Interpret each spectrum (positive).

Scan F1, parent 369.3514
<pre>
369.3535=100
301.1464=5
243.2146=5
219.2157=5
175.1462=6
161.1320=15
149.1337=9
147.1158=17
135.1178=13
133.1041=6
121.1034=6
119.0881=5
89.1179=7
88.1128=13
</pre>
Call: Ion formula C27H45+; adduct and structure open. May be an in-source fragment. Retention time: 10.8 min.

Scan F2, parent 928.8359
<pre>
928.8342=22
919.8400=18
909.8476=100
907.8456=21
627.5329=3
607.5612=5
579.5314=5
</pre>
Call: Best ion formula, uncertain: C59H110NO6+. Much of the strong signal is not assigned to this ion. Retention time: 10.8 min.

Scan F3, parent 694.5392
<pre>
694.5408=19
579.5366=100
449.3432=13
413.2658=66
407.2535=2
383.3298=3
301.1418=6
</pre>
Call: Ion formula C37H77NO8P+; adduct and structure open. Retention time: 11.0 min.

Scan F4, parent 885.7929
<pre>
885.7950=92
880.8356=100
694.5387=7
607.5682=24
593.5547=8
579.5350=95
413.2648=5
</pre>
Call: Ion formula C55H106NaO6+; adduct and structure open. Likely class: Glycerolipids. Estimated probability 0.93. Retention time: 11.0 min.
Peak formulas, by exact mass: 593.5547 = C38H73O4+ | 885.7950 = C55H106NaO6+ precursor

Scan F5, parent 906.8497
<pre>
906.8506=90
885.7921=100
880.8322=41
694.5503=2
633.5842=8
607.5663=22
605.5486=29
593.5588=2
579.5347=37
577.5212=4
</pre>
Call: Ion formula C57H112NO6+; adduct and structure open. Likely class: Glycerolipids. Estimated probability 1.00. Retention time: 11.0 min.
Peak formulas, by exact mass: 577.5212 = C37H69O4+ | 579.5347 = C37H71O4+ | 605.5486 = C39H73O4+ | 607.5663 = C39H75O4+ | 633.5842 = C41H77O4+ | 880.8322 = C55H110NO6+ loss of C2H2 | 906.8506 = C57H112NO6+ precursor

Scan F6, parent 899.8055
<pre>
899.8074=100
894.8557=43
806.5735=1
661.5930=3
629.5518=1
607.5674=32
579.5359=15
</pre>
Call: Best ion formula, uncertain: C56H108NaO6+. Estimated probability 0.84. Retention time: 11.1 min.

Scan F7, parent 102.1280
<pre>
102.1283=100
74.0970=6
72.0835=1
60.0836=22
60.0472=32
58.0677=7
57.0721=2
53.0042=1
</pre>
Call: Best ion formula, uncertain: C6H16N+. Retention time: 11.1 min.

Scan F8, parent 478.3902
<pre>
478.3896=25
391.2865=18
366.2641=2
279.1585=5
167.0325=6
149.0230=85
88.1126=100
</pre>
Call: Best ion formula, uncertain: C29H52NO4+. Estimated probability 0.83. Retention time: 11.1 min.
Peak formulas, by exact mass: 88.1126 = C5H14N+ | 149.0230 = C8H5O3+ | 279.1585 = C16H23O4+ | 391.2865 = C24H39O4+ loss of C5H13N | 478.3896 = C29H52NO4+ precursor

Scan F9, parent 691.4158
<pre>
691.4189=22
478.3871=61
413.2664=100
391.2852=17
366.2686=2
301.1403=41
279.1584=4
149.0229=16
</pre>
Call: Best ion formula, uncertain: C40H60NaO8+. This scan alone may not settle the call. Estimated probability 0.61. Retention time: 11.2 min.
Peak formulas, by exact mass: 149.0229 = C8H5O3+ | 301.1403 = C16H22NaO4+ | 391.2852 = C24H39O4+ | 691.4189 = C40H60NaO8+ precursor

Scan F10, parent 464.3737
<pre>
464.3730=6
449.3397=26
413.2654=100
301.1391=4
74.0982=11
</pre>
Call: Ion formula C28H50NO4+; adduct and structure open. This scan alone may not settle the call. Much of the strong signal is not assigned to this ion. Retention time: 11.2 min.

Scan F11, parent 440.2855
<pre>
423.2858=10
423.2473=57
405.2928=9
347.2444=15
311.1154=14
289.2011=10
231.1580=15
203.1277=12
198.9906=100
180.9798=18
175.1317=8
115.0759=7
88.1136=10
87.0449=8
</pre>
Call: Small ions: 115.0759 C6H11O2+, 87.0449 C4H7O2+. Retention time: 12.5 min.

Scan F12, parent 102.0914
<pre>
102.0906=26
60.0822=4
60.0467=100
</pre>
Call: Best ion formula, uncertain: C5H12NO+. Much of the strong signal is not assigned to this ion. Retention time: 12.6 min.

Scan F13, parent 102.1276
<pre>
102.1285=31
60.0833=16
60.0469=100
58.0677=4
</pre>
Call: Best ion formula, uncertain: C6H16N+. Much of the strong signal is not assigned to this ion. Retention time: 13.5 min.

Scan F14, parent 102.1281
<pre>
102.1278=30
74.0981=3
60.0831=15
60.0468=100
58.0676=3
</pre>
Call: Best ion formula, uncertain: C6H16N+. Much of the strong signal is not assigned to this ion. Retention time: 15.3 min.

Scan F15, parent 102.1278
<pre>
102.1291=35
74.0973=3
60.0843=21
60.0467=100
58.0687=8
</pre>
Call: Best ion formula, uncertain: C6H16N+. Much of the strong signal is not assigned to this ion. Retention time: 16.1 min.

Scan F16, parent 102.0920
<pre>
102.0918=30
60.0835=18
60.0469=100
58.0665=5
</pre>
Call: Best ion formula, uncertain: C5H12NO+. Much of the strong signal is not assigned to this ion. Retention time: 16.3 min.

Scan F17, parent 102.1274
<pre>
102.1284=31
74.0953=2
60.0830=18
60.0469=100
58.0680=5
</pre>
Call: Best ion formula, uncertain: C6H16N+. Much of the strong signal is not assigned to this ion. Retention time: 16.5 min.

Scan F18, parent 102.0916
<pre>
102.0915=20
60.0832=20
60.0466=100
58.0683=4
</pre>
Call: Best ion formula, uncertain: C5H12NO+. Much of the strong signal is not assigned to this ion. Retention time: 16.9 min.

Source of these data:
Organism: Mus musculus
Time: 1 year old
Material: retinal tissue
Genotype: Abca1/Abcg1 double knockout, rod specific
Title: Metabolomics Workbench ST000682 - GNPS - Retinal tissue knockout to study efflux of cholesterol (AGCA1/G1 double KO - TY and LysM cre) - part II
